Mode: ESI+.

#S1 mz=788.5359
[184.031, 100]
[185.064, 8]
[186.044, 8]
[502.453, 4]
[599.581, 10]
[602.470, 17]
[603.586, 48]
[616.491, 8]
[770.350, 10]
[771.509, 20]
Tentative composition C42H79NO10P+. Likely class: Glycerophospholipids. A better scan would help confirm this. Retention 44.0 min.
Peaks: m/z 185.064 C5H13O7+; m/z 616.491 C38H66NO5+

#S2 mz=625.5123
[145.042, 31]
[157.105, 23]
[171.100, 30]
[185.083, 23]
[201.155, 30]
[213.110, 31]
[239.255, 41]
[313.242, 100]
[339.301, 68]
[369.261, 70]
Composition C41H69O4+; not identified further. A better scan would help confirm this. Much of the strong signal is not assigned to this ion. Retention 44.1 min.

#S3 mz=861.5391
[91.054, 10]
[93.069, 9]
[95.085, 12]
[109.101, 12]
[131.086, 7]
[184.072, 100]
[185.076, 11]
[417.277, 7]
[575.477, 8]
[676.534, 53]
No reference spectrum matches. No formula scored well. By mass alone: 109.101 C8H13+, 95.085 C7H11+, 93.069 C7H9+, 91.054 C7H7+. Retention 44.2 min.

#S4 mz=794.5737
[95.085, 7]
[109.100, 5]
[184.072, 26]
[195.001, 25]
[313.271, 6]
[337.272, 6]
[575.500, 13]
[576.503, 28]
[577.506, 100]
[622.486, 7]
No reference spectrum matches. No formula scored well. By mass alone: 109.100 C8H13+, 95.085 C7H11+. Retention 43.5 min.

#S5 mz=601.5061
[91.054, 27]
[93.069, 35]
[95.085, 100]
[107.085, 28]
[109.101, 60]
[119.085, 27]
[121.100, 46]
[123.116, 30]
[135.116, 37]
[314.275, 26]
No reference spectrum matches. No formula scored well. By mass alone: 135.116 C10H15+, 123.116 C9H15+, 121.100 C9H13+, 119.085 C9H11+, 109.101 C8H13+, 107.085 C8H11+, 95.085 C7H11+, 93.069 C7H9+, 91.054 C7H7+. Possible markers: 91.054 (benzyl or tropylium). Retention 43.3 min.

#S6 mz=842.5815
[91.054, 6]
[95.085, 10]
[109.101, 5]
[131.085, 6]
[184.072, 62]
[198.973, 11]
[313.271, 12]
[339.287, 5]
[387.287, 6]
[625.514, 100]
Tentatively the lipid PC 38:4;O2 (C46H84NO10P, [M+H]+). This spectrum alone may not be enough to confirm it. Retention 44.8 min.
Peaks: m/z 91.054 C7H7+; m/z 95.085 C7H11+; m/z 109.101 C8H13+; m/z 131.085 C10H11+; m/z 184.072 C5H15NO4P+; m/z 313.271 C19H37O3+; m/z 339.287 C21H39O3+; m/z 387.287 C25H39O3+

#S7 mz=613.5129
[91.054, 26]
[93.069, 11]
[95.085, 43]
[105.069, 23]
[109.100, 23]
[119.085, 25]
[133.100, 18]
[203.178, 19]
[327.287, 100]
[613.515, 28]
Tentative composition C40H69O4+. Retention 45.2 min.
Peaks: m/z 91.054 C7H7+; m/z 93.069 C7H9+; m/z 95.085 C7H11+; m/z 105.069 C8H9+; m/z 109.100 C8H13+; m/z 119.085 C9H11+; m/z 133.100 C10H13+; m/z 203.178 C15H23+; m/z 327.287 C20H39O3+; m/z 613.515 C40H69O4+ (precursor)

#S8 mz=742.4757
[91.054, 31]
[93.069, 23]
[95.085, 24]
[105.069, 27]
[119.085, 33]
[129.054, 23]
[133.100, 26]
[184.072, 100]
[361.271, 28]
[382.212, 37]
Tentative composition C43H69NO7P+. Retention 44.7 min.
Peaks: m/z 91.054 C7H7+; m/z 93.069 C7H9+; m/z 95.085 C7H11+; m/z 105.069 C8H9+; m/z 119.085 C9H11+; m/z 129.054 C6H9O3+; m/z 133.100 C10H13+; m/z 184.072 C5H15NO4P+; m/z 361.271 C23H37O3+; m/z 382.212 C20H33NO4P+

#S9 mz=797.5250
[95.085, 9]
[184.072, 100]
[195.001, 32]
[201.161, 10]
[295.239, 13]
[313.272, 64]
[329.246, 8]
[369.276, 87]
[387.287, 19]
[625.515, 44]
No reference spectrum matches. No formula scored well. By mass alone: 95.085 C7H11+. Retention 44.8 min.

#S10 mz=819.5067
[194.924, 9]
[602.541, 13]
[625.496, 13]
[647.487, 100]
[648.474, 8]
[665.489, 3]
Tentative composition C44H77NaO10P+. Another ion of the same compound would help confirm this. Retention 44.6 min.
Peaks: m/z 625.496 C35H70NaO7+

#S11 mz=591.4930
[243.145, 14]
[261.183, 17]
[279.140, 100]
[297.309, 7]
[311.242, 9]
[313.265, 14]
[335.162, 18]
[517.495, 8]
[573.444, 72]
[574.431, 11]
Tentative composition C37H67O5+. A better scan would help confirm this. Retention 43.8 min.

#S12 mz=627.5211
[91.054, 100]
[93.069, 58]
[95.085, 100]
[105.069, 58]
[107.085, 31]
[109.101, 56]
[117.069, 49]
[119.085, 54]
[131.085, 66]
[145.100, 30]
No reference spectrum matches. No formula scored well. By mass alone: 145.100 C11H13+, 131.085 C10H11+, 119.085 C9H11+, 117.069 C9H9+, 109.101 C8H13+, 107.085 C8H11+, 105.069 C8H9+, 95.085 C7H11+, 93.069 C7H9+, 91.054 C7H7+. Possible markers: 91.054 (benzyl or tropylium). Retention 43.9 min.

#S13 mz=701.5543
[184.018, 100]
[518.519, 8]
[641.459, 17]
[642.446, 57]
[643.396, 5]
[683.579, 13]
Tentative composition C39H78N2O6P+. Another ion of the same compound would help confirm this. Retention 45.2 min.

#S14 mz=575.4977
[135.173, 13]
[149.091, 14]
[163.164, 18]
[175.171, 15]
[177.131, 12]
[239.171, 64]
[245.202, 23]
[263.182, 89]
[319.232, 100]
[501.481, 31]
Composition C37H67O4+; not identified further. A better scan would help confirm this. Retention 43.7 min.

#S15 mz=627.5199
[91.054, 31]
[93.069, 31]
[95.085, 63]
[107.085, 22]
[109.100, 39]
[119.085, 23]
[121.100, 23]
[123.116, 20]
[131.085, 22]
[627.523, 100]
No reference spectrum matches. No formula scored well. By mass alone: 131.085 C10H11+, 123.116 C9H15+, 121.100 C9H13+, 119.085 C9H11+, 109.100 C8H13+, 107.085 C8H11+, 95.085 C7H11+, 93.069 C7H9+, 91.054 C7H7+. Possible markers: 91.054 (benzyl or tropylium). Retention 44.9 min.

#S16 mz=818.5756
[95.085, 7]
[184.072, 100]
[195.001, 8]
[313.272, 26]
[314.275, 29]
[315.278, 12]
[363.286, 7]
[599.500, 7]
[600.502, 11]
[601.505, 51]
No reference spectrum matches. No formula scored well. By mass alone: 95.085 C7H11+. Retention 43.2 min.

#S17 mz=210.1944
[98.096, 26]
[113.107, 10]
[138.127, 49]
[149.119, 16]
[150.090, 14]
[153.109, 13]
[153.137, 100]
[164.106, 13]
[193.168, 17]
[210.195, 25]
Ion C12H24N3+, likely [M+H]+ of C12H23N3; structure open. Retention 44.4 min.
Peaks: m/z 98.096 C6H12N+; m/z 113.107 C6H13N2+ (loss of C6H11N); m/z 138.127 C9H16N+ (loss of C3H8N2); m/z 149.119 C10H15N+•; m/z 153.137 C9H17N2+ (loss of C3H7N); m/z 193.168 C12H21N2+ (loss of NH3); m/z 210.195 C12H24N3+ (precursor)

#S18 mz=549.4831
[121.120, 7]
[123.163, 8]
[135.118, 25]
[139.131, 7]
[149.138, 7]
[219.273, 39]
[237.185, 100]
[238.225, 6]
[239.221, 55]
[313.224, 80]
Tentative composition C35H65O4+. Retention 43.1 min.

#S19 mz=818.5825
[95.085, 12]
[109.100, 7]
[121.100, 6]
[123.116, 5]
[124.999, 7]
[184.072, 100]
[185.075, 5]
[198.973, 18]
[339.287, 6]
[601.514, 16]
Ion C44H85NO10P+, likely [M+H]+ of C44H84NO10P; structure open. Likely class: Glycerophospholipids. Retention 45.0 min.
Peaks: m/z 95.085 C7H11+; m/z 109.100 C8H13+; m/z 121.100 C9H13+; m/z 123.116 C9H15+; m/z 124.999 C2H6O4P+; m/z 184.072 C5H15NO4P+; m/z 339.287 C21H39O3+; m/z 601.514 C39H69O4+

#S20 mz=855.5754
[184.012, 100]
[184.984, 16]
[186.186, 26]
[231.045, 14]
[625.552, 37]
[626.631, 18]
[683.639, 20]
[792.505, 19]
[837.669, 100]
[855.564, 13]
Tentative composition C44H85N2NaO10P+. Another ion of the same compound would help confirm this. Retention 44.0 min.
Peaks: m/z 184.012 C5H8NNaO3P+

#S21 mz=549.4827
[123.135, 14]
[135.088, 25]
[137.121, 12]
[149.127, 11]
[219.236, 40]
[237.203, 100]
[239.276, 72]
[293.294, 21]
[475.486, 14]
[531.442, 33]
Tentative composition C35H65O4+. Much of the strong signal is not assigned to this ion. Retention 45.0 min.

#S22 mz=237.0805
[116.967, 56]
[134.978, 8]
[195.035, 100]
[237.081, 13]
Reads as calcium adduct ion (CaC8H21O3S+). Retention 44.4 min.

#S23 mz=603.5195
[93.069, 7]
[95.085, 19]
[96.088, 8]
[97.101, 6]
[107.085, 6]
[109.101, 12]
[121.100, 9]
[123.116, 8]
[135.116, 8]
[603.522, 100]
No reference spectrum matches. Formula candidates: C41H67N2O+, score 0.09. By mass alone: 135.116 C10H15+, 123.116 C9H15+, 121.100 C9H13+, 109.101 C8H13+, 107.085 C8H11+, 97.101 C7H13+, 95.085 C7H11+, 93.069 C7H9+. Retention 44.8 min.

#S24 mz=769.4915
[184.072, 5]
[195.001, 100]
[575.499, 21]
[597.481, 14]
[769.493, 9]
Tentative composition C40H75NaO10P+. Retention 43.5 min.
Peaks: m/z 195.001 C3H9NaO6P+; m/z 769.493 C40H75NaO10P+ (precursor)

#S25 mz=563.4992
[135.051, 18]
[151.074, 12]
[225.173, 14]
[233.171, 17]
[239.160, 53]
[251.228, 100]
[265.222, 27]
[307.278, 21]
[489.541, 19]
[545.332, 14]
Composition C36H67O4+; not identified further. A better scan would help confirm this. Retention 45.2 min.

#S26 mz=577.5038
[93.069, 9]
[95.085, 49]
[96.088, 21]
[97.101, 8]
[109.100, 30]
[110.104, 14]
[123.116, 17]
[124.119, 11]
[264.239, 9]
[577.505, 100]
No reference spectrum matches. No formula scored well. By mass alone: 123.116 C9H15+, 109.100 C8H13+, 97.101 C7H13+, 95.085 C7H11+, 93.069 C7H9+. Retention 44.4 min.

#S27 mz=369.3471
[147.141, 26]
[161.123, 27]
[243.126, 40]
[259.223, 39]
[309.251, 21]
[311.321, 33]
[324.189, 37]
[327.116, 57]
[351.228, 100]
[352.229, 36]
Tentative composition C27H45+. A better scan would help confirm this. Much of the strong signal is not assigned to this ion. Retention 43.3 min.

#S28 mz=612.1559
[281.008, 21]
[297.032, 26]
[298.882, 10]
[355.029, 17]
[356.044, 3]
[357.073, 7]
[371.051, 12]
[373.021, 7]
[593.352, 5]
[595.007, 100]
Reads as siloxane background ion. A better scan would help confirm this. Retention 44.2 min.

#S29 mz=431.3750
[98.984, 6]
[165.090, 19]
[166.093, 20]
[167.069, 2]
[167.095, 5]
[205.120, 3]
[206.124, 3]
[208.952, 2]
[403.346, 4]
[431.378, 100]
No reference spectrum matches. No formula scored well. Neutral losses: C2H4 to 403.346. Retention 45.1 min.

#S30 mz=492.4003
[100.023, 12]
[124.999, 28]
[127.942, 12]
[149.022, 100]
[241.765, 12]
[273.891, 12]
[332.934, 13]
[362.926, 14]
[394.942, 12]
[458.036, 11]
Tentative composition C30H54NO4+. Retention 43.1 min.

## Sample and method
Organism: Mus musculus
Preparation in this study: Modified Folch chloroform-methanol-water extraction; lipid layer in methanol; nanoUPLC HSS T3 column, 90 min gradient; Velos Orbitrap, HCD and CID, positive mode.
Study design: Lipidomics of mouse lungs during normal postnatal development, comparing post-natal day 7, day 14 and adult animals. Lipid fractions from a modified Folch extraction were analysed by LC-MS/MS.
Material: lung
Strain: C57BL/6J
Method: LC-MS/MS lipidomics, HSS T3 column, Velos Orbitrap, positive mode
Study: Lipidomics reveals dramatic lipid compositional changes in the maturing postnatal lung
